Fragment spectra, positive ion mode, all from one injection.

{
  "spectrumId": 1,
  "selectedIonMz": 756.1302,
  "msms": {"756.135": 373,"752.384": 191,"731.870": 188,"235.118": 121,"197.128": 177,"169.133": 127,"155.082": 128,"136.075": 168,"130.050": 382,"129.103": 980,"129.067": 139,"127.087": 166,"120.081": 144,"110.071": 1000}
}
Fragments with one fitting formula: 130.050 C5H8NO3+, 129.103 C6H13N2O+, 120.081 C8H10N+. The spectrum may be mixed. RT = 9.8 min CE 15.

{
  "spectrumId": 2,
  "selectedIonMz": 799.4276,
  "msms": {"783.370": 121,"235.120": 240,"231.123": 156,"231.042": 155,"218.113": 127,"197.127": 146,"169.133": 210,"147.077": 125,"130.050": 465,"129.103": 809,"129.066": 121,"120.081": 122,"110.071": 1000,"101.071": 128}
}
Fragments with one fitting formula: 130.050 C5H8NO3+, 129.103 C6H13N2O+, 110.071 C5H8N3+. Often a marker: 110.071 (histidine immonium); isomers are possible. The spectrum may be mixed. RT = 9.8 min CE 15.

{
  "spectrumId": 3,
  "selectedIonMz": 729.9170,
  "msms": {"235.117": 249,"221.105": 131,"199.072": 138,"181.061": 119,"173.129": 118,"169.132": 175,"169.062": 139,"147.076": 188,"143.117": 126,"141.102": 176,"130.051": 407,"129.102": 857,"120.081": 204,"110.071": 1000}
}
Fragments with one fitting formula: 130.051 C5H8NO3+, 120.081 C8H10N+, 110.071 C5H8N3+. Often a marker: 120.081 (phenylalanine immonium), 110.071 (histidine immonium); isomers are possible. The spectrum may be mixed. RT = 9.9 min CE 15.

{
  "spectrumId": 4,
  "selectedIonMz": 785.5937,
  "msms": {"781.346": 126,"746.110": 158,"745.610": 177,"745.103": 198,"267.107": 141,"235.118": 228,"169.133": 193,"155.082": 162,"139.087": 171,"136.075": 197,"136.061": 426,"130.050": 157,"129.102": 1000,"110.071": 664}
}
Fragments with one fitting formula: 139.087 C7H11N2O+, 130.050 C5H8NO3+, 110.071 C5H8N3+. Often a marker: 110.071 (histidine immonium); isomers are possible. The spectrum may be mixed. RT = 9.9 min CE 15.

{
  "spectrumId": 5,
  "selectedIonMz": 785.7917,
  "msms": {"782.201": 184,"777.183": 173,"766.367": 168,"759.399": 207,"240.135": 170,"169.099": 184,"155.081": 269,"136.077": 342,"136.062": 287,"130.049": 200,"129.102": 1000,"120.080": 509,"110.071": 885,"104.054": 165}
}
Fragments with one fitting formula: 136.077 C8H10NO+, 120.080 C8H10N+, 110.071 C5H8N3+. Often a marker: 136.077 (tyrosine immonium), 120.080 (phenylalanine immonium), 110.071 (histidine immonium); isomers are possible. The spectrum may be mixed. RT = 10.0 min CE 15.

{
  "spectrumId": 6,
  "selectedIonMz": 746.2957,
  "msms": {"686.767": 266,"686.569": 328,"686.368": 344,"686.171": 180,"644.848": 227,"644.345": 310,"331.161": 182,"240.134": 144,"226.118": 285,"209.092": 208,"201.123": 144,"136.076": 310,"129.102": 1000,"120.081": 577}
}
Fragments with one fitting formula: 136.076 C8H10NO+, 120.081 C8H10N+. Often a marker: 136.076 (tyrosine immonium), 120.081 (phenylalanine immonium); isomers are possible. The spectrum may be mixed. RT = 10.0 min CE 15.

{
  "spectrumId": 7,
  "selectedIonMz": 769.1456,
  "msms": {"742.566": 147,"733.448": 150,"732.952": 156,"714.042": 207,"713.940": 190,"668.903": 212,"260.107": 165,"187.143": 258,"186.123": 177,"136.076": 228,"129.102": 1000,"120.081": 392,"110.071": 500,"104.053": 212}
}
Fragments with one fitting formula: 120.081 C8H10N+, 110.071 C5H8N3+. Often a marker: 120.081 (phenylalanine immonium), 110.071 (histidine immonium); isomers are possible. The spectrum may be mixed. RT = 10.0 min CE 15.

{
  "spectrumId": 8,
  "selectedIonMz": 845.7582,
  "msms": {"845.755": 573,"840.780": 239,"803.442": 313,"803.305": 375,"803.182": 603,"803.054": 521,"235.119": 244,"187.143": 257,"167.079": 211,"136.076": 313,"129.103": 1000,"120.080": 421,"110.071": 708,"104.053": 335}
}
Fragments with one fitting formula: 129.103 C6H13N2O+, 120.080 C8H10N+, 110.071 C5H8N3+. Often a marker: 120.080 (phenylalanine immonium), 110.071 (histidine immonium); isomers are possible. The spectrum may be mixed. RT = 10.1 min CE 15.

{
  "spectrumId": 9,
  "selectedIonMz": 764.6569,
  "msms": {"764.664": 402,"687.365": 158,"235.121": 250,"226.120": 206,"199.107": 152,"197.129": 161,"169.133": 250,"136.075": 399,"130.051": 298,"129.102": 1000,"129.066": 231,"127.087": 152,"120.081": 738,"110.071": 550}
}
Fragments with one fitting formula: 129.066 C5H9N2O2+, 120.081 C8H10N+, 110.071 C5H8N3+. Often a marker: 120.081 (phenylalanine immonium), 110.071 (histidine immonium); isomers are possible. The spectrum may be mixed. RT = 10.1 min CE 15.

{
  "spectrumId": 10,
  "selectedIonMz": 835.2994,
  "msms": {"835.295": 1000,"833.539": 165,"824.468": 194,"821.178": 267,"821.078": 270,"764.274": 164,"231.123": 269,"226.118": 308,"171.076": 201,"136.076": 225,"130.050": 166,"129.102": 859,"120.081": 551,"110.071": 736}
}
Reads as multiply charged ion. This ion alone may not settle the call. (p = 0.90) The spectrum may be mixed. RT = 10.2 min CE 15.

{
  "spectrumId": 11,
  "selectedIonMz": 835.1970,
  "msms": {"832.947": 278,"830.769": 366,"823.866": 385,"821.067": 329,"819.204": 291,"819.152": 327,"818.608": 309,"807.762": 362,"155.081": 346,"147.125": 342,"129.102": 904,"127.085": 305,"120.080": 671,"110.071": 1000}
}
Fragments with one fitting formula: 129.102 C6H13N2O+, 120.080 C8H10N+, 110.071 C5H8N3+. Often a marker: 120.080 (phenylalanine immonium), 110.071 (histidine immonium); isomers are possible. The spectrum may be mixed. RT = 10.2 min CE 15.

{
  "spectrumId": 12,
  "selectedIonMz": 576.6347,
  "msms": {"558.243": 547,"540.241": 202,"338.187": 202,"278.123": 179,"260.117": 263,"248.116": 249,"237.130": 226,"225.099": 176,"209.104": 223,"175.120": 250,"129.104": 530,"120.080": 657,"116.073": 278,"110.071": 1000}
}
Fragments with one fitting formula: 120.080 C8H10N+, 110.071 C5H8N3+. Often a marker: 120.080 (phenylalanine immonium), 110.071 (histidine immonium); isomers are possible. The spectrum may be mixed. RT = 10.3 min CE 15.

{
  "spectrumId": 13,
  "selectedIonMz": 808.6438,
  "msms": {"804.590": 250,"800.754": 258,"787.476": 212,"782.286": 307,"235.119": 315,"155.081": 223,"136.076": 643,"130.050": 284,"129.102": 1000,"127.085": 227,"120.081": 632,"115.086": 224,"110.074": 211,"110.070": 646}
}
Fragments with one fitting formula: 136.076 C8H10NO+, 130.050 C5H8NO3+, 120.081 C8H10N+. Often a marker: 136.076 (tyrosine immonium), 120.081 (phenylalanine immonium); isomers are possible. The spectrum may be mixed. RT = 10.3 min CE 15.

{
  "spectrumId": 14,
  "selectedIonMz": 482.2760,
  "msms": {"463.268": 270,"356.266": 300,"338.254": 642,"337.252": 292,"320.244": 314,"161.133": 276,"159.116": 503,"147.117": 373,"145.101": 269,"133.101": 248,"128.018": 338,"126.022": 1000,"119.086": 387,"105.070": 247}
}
Fragments with one fitting formula: 159.116 C12H15+, 147.117 C11H15+, 119.086 C9H11+. RT = 10.5 min CE 15.

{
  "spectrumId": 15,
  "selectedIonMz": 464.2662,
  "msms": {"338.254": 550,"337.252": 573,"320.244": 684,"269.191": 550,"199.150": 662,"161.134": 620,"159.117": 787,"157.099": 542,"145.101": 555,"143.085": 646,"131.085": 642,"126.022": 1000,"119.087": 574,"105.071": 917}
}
Fragments with one fitting formula: 159.117 C12H15+, 143.085 C11H11+, 131.085 C10H11+. RT = 10.6 min CE 15.

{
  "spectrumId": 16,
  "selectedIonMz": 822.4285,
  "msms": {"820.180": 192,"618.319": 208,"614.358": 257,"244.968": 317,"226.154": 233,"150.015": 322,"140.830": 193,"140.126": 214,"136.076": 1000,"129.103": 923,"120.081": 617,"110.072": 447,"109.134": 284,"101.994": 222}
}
Fragments with one fitting formula: 136.076 C8H10NO+, 129.103 C6H13N2O+, 120.081 C8H10N+. Often a marker: 136.076 (tyrosine immonium), 120.081 (phenylalanine immonium); isomers are possible. The spectrum may be mixed. RT = 10.7 min CE 15.

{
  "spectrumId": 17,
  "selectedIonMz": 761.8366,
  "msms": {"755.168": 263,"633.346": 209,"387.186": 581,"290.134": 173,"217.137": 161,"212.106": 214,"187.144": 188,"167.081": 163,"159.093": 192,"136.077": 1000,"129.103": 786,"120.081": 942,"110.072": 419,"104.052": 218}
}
Fragments with one fitting formula: 129.103 C6H13N2O+, 120.081 C8H10N+. Often a marker: 120.081 (phenylalanine immonium); isomers are possible. The spectrum may be mixed. RT = 10.7 min CE 15.

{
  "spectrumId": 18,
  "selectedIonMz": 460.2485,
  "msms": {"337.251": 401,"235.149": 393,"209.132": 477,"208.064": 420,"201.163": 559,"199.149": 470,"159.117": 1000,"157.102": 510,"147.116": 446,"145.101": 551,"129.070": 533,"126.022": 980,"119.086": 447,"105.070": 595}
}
Best ion formula, uncertain: C26H38NO4S+. This ion alone may not settle the call. (p = 0.86). RT = 10.7 min CE 15.

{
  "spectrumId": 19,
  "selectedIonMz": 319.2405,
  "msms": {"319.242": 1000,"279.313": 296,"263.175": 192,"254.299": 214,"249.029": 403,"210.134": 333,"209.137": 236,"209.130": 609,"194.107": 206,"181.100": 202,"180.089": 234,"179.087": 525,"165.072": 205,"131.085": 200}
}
Best ion formula, uncertain: C24H31+. This ion alone may not settle the call. Much of the strong signal is not assigned to this ion. RT = 11.0 min CE 15.

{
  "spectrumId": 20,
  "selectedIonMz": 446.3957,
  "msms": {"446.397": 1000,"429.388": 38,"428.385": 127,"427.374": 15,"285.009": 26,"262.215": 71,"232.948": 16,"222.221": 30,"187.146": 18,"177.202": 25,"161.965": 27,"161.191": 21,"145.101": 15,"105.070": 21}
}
Best ion formula, uncertain: C29H52NO2+. A better scan would help confirm this. RT = 11.0 min CE 15.

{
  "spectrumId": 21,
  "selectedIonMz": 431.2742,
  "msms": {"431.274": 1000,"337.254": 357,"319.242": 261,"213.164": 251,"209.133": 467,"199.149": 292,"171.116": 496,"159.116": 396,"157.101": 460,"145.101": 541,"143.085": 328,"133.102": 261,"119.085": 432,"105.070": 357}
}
Fragments with one fitting formula: 171.116 C13H15+, 157.101 C12H13+, 145.101 C11H13+. RT = 11.1 min CE 15.

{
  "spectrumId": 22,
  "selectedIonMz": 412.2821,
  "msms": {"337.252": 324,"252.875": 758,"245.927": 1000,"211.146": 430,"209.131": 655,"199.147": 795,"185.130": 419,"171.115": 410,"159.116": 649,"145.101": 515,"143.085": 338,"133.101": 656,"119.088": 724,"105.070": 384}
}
Mass differences fit C2H5NO2 to 337.252. Best ion formula, uncertain: C26H38NO3+. This ion alone may not settle the call. RT = 11.1 min CE 15.

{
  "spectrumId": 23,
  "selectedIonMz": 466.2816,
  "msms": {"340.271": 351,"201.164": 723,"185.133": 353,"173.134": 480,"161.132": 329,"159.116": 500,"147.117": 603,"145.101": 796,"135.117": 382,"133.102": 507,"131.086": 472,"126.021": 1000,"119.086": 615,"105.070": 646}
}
Fragments with one fitting formula: 145.101 C11H13+, 119.086 C9H11+, 105.070 C8H9+. RT = 11.4 min CE 15.

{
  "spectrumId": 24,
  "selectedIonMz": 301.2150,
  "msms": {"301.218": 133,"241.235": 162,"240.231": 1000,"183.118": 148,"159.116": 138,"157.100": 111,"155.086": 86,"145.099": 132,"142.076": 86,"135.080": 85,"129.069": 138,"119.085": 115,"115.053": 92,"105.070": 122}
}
Ion formula C20H29O2+; adduct and structure open. Much of the strong signal is not assigned to this ion. RT = 11.4 min CE 15.

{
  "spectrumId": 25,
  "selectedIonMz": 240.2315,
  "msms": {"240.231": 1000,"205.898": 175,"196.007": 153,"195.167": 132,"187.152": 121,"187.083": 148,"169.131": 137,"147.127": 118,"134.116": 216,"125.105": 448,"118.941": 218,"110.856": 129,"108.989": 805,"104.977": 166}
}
Ion formula C15H30NO+; adduct and structure open. A better scan would help confirm this. Much of the strong signal is not assigned to this ion. RT = 11.5 min CE 15.

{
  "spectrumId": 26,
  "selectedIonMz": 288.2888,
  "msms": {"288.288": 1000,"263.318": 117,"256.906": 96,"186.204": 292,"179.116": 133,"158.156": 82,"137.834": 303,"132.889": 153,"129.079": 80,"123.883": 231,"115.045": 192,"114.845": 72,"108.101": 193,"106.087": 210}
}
Best ion formula, uncertain: C17H38NO2+. Much of the strong signal is not assigned to this ion. RT = 11.6 min CE 15.

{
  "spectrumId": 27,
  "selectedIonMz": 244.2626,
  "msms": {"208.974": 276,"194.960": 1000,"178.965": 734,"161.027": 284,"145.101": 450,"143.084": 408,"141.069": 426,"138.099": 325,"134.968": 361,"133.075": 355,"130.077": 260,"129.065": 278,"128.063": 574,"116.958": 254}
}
Best ion formula, uncertain: C15H34NO+. A better scan would help confirm this. Much of the strong signal is not assigned to this ion. RT = 11.6 min CE 15.

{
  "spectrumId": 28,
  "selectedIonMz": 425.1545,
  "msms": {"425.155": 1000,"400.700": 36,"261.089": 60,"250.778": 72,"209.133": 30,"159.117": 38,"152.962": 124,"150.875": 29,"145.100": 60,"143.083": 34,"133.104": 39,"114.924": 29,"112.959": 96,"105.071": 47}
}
Best ion formula, uncertain: C22H26NaO7+. A better scan would help confirm this. RT = 11.7 min CE 15.

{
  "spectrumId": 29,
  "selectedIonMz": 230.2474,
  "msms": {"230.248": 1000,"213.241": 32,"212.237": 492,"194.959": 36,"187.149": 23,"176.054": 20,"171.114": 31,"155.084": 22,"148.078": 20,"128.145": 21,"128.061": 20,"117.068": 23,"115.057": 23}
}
Mass differences fit H2O to 212.237. Best ion formula, uncertain: C14H32NO+. (p = 0.81). RT = 11.7 min CE 15.
Structure candidates for C14H31NO [M+H]+, most likely first: 12-(dimethylamino)dodecan-6-ol, CCCCCC(O)CCCCCCN(C)C (0.06) | 1-(dimethylamino)dodecan-2-ol, CCCCCCCCCCC(O)CN(C)C (0.04) | 12-(dimethylamino)dodecan-2-ol, CC(O)CCCCCCCCCCN(C)C (0.03) | something else (0.87)

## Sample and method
Acquired on: Waters SYNAPT G2-S
